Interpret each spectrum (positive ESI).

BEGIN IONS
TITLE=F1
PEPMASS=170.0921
170.0922 6 C7H12N3O2+ (precursor)
153.0655 3
137.0404 5
125.0711 6 C6H9N2O+
124.0871 37 C6H10N3+
119.0299 4
109.0759 22 C6H9N2+
101.0187 4
97.0761 18 C5H9N2+
96.0683 100
95.0608 66 C5H7N2+
83.0612 10 C4H7N2+
81.0456 11 C4H5N2+
68.0512 5
END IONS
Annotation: Likely 3-methylhistidine, Cn1cncc1CC(N)C(=O)O (C7H11N3O2, [M+H]+). Class: Carboxylic acids and derivatives. Confidence 0.75. It comes off at 11 s.
Possible structures for C7H11N3O2 [M+H]+ (probability): 75% 3-methylhistidine, Cn1cncc1CC(N)C(=O)O | 5% 1-Methyl-L-histidine, Cn1cnc(CC(N)C(=O)O)c1 | 20% something else

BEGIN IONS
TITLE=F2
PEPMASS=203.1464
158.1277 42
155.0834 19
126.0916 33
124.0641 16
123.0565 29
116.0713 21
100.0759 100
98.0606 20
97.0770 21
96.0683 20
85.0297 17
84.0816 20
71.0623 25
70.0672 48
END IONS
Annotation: Unassigned. It comes off at 16 s.

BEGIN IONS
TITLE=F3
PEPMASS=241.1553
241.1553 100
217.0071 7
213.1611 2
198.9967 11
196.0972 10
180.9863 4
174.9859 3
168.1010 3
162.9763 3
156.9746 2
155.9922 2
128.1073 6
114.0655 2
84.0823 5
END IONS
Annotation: Ion formula C12H21N2O3+; adduct and structure open. A better scan would help confirm this. It comes off at 17 s.

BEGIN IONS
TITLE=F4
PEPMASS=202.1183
202.1181 15 C8H16N3O3+ (precursor)
158.1280 35 C7H16N3O+
157.0711 27
156.0644 26 C7H10NO3+
130.0643 63
126.0911 12 C7H12NO+
115.0393 15 C5H7O3+
114.0548 42 C5H8NO2+
100.0753 35 C5H10NO+
98.0594 25 C5H8NO+
85.0289 16 C4H5O2+
84.0823 16
71.0618 100
70.0658 43 C4H8N+
END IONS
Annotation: Ion formula probably C8H16N3O3+. Confidence 0.88. It comes off at 20 s.

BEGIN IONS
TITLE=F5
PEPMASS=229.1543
229.1543 83 C11H21N2O3+ (precursor)
143.0892 6
142.0860 100 C7H12NO2+
124.0754 5 C7H10NO+
116.0702 3
114.0915 4 C6H12NO+
114.0551 10 C5H8NO2+
96.0810 7 C6H10N+
70.0665 18 C4H8N+
END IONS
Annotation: [M]+ of C11H21N2O3; best candidate, uncertain: Tmap, CC(C(=O)N1CCCC1C(=O)[O-])[N+](C)(C)C. Confidence 0.69. It comes off at 21 s.
Possible structures (probability): 69% Tmap, CC(C(=O)N1CCCC1C(=O)[O-])[N+](C)(C)C as [M]+ | 3% C[N+](C)(C)CCC(=O)N1CCCC1C(=O)O as [M]+ (in silico) | 28% something else

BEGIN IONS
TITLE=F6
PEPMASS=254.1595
254.1593 10 C11H20N5O2+ (precursor)
196.1137 8
195.1116 100
194.1271 4
167.1169 25
154.0734 3
125.0700 17
98.0601 7 C5H8NO+
END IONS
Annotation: Tentatively Verpacamide A, NC(N)=NCCCC1NC(=O)C2CCCN2C1=O or a related isomer (C11H19N5O2, [M+H]+). Class: Carboxylic acids and derivatives. Confidence 0.59. It comes off at 24 s.
Possible structures for C11H19N5O2 [M+H]+ (probability): 59% Verpacamide A, NC(N)=NCCCC1NC(=O)C2CCCN2C1=O | 41% something else

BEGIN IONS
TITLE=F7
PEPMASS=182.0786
180.0898 29
163.0616 48
139.0277 12
138.0656 100
137.0789 20
135.0672 26
135.0315 21
126.0902 14
123.0412 19 C5H8NaO2+
122.0564 28 C5H9NNaO+
113.0361 25
110.0710 34
110.0351 22
108.0536 13
END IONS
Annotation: Ion C7H13NNaO3+, likely [M+Na]+ of C7H13NO3; structure open. Another ion of the same compound would help confirm this. Confidence 0.79. It comes off at 30 s.

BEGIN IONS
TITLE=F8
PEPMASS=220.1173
175.0848 15
159.0626 14
158.0596 80
157.0753 33
132.0442 100 C8H6NO+
131.0682 13
130.0643 86 C9H8N+
124.0758 11 C7H10NO+
120.0810 10 C8H10N+
104.0500 6 C7H6N+
103.0556 9 C8H7+
100.0759 42 C5H10NO+
98.0254 7
95.0503 6 C6H7O+
END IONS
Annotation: Likely pantothenic acid, CC(C)(CO)C(O)C(=O)NCCC(=O)O (C9H17NO5, [M+H]+). Confidence 0.80. It comes off at 32 s.
Possible structures for C9H17NO5 [M+H]+ (probability): 80% pantothenic acid, CC(C)(CO)C(O)C(=O)NCCC(=O)O | 3% 3-[(2,4-dihydroxy-4-methylpentanoyl)amino]propanoic acid, CC(C)(O)CC(O)C(=O)NCCC(=O)O | 17% something else

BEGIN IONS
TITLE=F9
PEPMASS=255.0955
175.1223 25
163.1229 6
158.0958 11
149.1144 10
148.1113 100 C10H14N+
146.0973 6 C10H12N+
133.0883 11
130.0497 33 C5H8NO3+
121.0281 11 C7H5O2+
120.0806 12 C8H10N+
109.0281 8 C6H5O2+
84.0814 12 C5H10N+
84.0451 16 C4H6NO+
81.0333 7 C5H5O+
END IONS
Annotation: Ion formula probably C11H15N2O5+. A better scan would help confirm this. Confidence 0.90. It comes off at 34 s.

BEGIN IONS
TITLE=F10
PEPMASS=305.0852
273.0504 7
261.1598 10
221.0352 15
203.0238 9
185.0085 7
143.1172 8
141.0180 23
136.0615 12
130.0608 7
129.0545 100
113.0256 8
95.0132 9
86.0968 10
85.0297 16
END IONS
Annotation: Mass differences fit C6H8O6 to 129.0545. Fragments with one fitting formula: 95.0132 C5H3O2+, 86.0968 C5H12N+, 85.0297 C4H5O2+. It comes off at 41 s.

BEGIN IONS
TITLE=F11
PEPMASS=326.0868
241.0911 6
213.1175 4
213.0492 9
203.0197 4 C7H7O7+
191.1199 4
165.0565 6
141.0184 8 C6H5O4+
138.0563 4 C7H8NO2+
134.0593 8 C8H8NO+
133.0484 10
132.0439 100 C8H6NO+
121.0279 5 C7H5O2+
115.0767 5 C6H11O2+
85.0282 13 C4H5O2+
END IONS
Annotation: Ion C14H16NO8+, likely [M+H]+ of C14H15NO8; structure open. A better scan would help confirm this. Confidence 0.86. It comes off at 46 s.
Possible structures for C14H15NO8 [M+H]+ (probability): 16% O=C1Nc2ccccc2C1OC1OC(C(=O)O)C(O)C(O)C1O (in silico) | 3% Dihyroxy-1H-indole glucuronide I, O=C(O)C1OC(Oc2cc3[nH]ccc3cc2O)C(O)C(O)C1O | 81% something else

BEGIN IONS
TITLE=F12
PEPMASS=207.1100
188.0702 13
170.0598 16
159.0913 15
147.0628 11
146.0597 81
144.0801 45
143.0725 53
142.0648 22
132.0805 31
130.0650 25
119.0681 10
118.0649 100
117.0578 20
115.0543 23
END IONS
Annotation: Ion formula C9H16N2NaO2+; adduct and structure open. Another ion of the same compound would help confirm this. Some main peaks are unassigned, so the spectrum may be mixed. It comes off at 47 s.

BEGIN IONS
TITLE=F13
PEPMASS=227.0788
184.9658 5
174.9841 18
166.9590 4
159.0344 7
152.0444 10
151.0395 100
141.0232 5
132.0456 4 C8H6NO+
120.9524 4
116.0685 6
113.1115 4
108.0191 4
84.9586 4
84.0467 5
END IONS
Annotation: [M+Na]+ of C11H12N2O2; best candidate, uncertain: Tryptophan, NC(Cc1c[nH]c2ccccc12)C(=O)O. Class: Indoles and derivatives. Another ion of the same compound would help confirm this. Confidence 0.67. It comes off at 52 s.

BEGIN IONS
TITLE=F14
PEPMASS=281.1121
279.0869 5
255.0348 7
214.0403 5
201.0490 5 C7H9N2O5+
189.0404 7
188.0589 7
171.0348 5
166.0869 13 C9H12NO2+
166.0161 6
153.0213 5
148.0073 5
121.0845 11
120.0810 100 C8H10N+
103.0541 7 C8H7+
END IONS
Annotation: [M+H]+ of C13H16N2O5; best candidate, uncertain: beta-aspartyl-phenylalanine, NC(CC(=O)NC(Cc1ccccc1)C(=O)O)C(=O)O. Confidence 0.51. It comes off at 55 s.
Possible structures for C13H16N2O5 [M+H]+ (probability): 51% beta-aspartyl-phenylalanine, NC(CC(=O)NC(Cc1ccccc1)C(=O)O)C(=O)O | 6% Asp-Phe, NC(CC(=O)O)C(=O)NC(Cc1ccccc1)C(=O)O | 43% something else

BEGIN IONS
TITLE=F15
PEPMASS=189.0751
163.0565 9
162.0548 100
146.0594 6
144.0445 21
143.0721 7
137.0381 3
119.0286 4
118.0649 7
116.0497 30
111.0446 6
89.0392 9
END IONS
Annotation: Fragments with one fitting formula: 118.0649 C8H8N+, 89.0392 C7H5+. It comes off at 62 s.

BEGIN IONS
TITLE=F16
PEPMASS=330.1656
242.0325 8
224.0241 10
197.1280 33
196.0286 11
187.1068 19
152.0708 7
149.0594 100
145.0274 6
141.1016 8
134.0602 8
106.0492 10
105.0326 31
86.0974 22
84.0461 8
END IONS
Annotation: Fragments with one fitting formula: 106.0492 C3H8NO3+, 86.0974 C5H12N+. Often a marker: 86.0974 (leucine or isoleucine immonium); isomers are possible. It comes off at 70 s.

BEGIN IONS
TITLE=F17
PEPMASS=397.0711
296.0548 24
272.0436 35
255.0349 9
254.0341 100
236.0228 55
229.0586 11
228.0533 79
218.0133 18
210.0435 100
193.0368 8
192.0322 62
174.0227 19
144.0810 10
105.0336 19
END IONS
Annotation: Fragments with one fitting formula: 144.0810 C10H10N+. Tentative formulas, best first: C16H17N2O8S+ (score 0.18, explains 98%). It comes off at 88 s.

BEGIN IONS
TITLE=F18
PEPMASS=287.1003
287.0989 100 C13H16N2NaO4+ (precursor)
270.0743 14 C13H13NNaO4+
236.0575 10
228.0555 19
210.0442 16
192.0365 11
169.0597 20
159.0401 14 C5H7N2O4+
152.0322 29 C5H7NNaO3+
151.0490 23
123.0508 18
105.0344 15 C7H5O+
91.0546 28 C7H7+
85.0654 11 C5H9O+
END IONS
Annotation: [M+Na]+ of C13H16N2O4; best candidate, uncertain: Phenylacetylglutamine, NC(=O)CCC(NC(=O)Cc1ccccc1)C(=O)O. Class: Carboxylic acids and derivatives. Confidence 0.56. It comes off at 95 s.
Possible structures for C13H16N2O4 [M+Na]+ (probability): 56% Phenylacetylglutamine, NC(=O)CCC(NC(=O)Cc1ccccc1)C(=O)O | 44% something else

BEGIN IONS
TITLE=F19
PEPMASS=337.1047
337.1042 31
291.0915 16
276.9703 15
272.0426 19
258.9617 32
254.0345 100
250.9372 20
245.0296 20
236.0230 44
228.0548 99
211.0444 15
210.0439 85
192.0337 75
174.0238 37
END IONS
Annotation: Tentative formulas, best first: C13H22O8P+ (score 0.14, explains 66%). It comes off at 95 s.

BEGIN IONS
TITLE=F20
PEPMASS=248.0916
221.0432 11
187.0960 8
181.0099 8
158.0166 6
144.1028 8
142.0173 11
136.0746 9 C8H10NO+
135.0090 6
130.0504 23 C5H8NO3+
124.0039 9
91.0553 25 C7H7+
85.0293 100 C4H5O2+
84.9609 11
84.0454 8 C4H6NO+
END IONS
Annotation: Ion C13H14NO4+, likely [M+H]+ of C13H13NO4; structure open. Confidence 0.71. It comes off at 104 s.

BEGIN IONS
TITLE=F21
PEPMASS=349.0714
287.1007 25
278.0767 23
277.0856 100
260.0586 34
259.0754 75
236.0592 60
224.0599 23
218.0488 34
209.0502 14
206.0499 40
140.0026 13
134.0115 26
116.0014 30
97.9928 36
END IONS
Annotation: Likely calcium adduct ion: CaC14H17N2O6+. Confidence 0.61. It comes off at 107 s.

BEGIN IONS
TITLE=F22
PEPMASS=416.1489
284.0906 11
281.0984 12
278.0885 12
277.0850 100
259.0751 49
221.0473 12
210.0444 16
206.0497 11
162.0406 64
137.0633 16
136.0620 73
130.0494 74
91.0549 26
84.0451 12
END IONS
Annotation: Fragments with one fitting formula: 91.0549 C7H7+, 84.0451 C4H6NO+. Often a marker: 91.0549 (benzyl or tropylium); isomers are possible. Tentative formulas, best first: C17H26N3O7S+ (score 0.12, explains 100%). It comes off at 107 s.

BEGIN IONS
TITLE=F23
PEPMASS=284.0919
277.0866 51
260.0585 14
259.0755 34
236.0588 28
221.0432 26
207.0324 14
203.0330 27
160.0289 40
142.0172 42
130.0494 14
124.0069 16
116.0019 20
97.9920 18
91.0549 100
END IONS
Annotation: Fragments with one fitting formula: 91.0549 C7H7+. Often a marker: 91.0549 (benzyl or tropylium); isomers are possible. It comes off at 107 s.

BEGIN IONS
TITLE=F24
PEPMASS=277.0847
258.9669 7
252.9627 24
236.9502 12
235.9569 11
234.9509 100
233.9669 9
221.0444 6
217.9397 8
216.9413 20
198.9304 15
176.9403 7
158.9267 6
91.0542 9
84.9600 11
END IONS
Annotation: Reads as inorganic or metal-containing ion. Confidence 0.80. It comes off at 108 s.

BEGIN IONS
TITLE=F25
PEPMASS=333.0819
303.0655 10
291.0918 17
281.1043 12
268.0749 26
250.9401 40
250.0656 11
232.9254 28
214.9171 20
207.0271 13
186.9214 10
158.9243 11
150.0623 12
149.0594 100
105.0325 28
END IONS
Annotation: Likely calcium adduct ion: CaC14H19N3O2S+. Confidence 0.56. It comes off at 113 s.

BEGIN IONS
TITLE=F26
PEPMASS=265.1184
181.0146 27
175.0867 78 C10H11N2O+
163.0033 58
158.0604 100 C10H8NO+
157.0765 83 C10H9N2+
144.9930 59
135.0085 17
132.0444 46 C8H6NO+
130.0515 80
116.9973 20
98.9871 38
91.0545 40 C7H7+
84.9608 37
84.0456 32 C4H6NO+
END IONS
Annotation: Likely Phenylacetylglutamine, NC(=O)CCC(NC(=O)Cc1ccccc1)C(=O)O or a close isomer (C13H16N2O4, [M+H]+). A better scan would help confirm this. Confidence 0.77. It comes off at 121 s.
Possible structures for C13H16N2O4 [M+H]+ (probability): 45% Phenylacetylglutamine, NC(=O)CCC(NC(=O)Cc1ccccc1)C(=O)O | 55% something else

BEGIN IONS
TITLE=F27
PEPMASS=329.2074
329.2067 17 C16H29N2O5+ (precursor)
270.1345 6 C13H20NO5+
186.1133 7 C9H16NO3+
169.1055 10
168.1020 100 C9H14NO2+
162.1128 12 C7H16NO3+
140.1074 9 C8H14NO+
85.0291 3
END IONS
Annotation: Ion C16H29N2O5+, likely [M+H]+ of C16H28N2O5; structure open. Confidence 0.81. It comes off at 134 s.
Possible structures for C16H28N2O5 [M+H]+ (probability): 18% C[N+](C)(C)CC(CC(=O)[O-])OC(=O)CCC(=O)N1CCCCC1 (in silico) | 82% something else

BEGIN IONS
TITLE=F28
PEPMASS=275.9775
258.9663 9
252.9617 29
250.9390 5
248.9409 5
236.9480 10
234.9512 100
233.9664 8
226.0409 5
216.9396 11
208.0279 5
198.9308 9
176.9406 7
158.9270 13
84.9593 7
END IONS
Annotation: Reads as inorganic or metal-containing ion. Confidence 0.80. It comes off at 138 s.

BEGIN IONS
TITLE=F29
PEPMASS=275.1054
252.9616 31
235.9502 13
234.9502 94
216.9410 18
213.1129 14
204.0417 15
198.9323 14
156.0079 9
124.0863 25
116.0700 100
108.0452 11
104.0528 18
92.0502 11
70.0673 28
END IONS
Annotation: Ion C11H19N2O4S+, likely [M+H]+ of C11H18N2O4S; structure open. Some main peaks are unassigned, so the spectrum may be mixed. It comes off at 152 s.

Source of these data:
Sample origin: Homo sapiens
Acquired on: impact
Preparation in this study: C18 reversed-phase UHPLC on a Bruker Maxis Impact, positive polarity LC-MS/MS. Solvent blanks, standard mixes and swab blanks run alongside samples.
Clinical group: type 1 diabetes
Method: C18 RP-UHPLC, positive mode, Bruker Maxis Impact
Material: Urine
Dataset: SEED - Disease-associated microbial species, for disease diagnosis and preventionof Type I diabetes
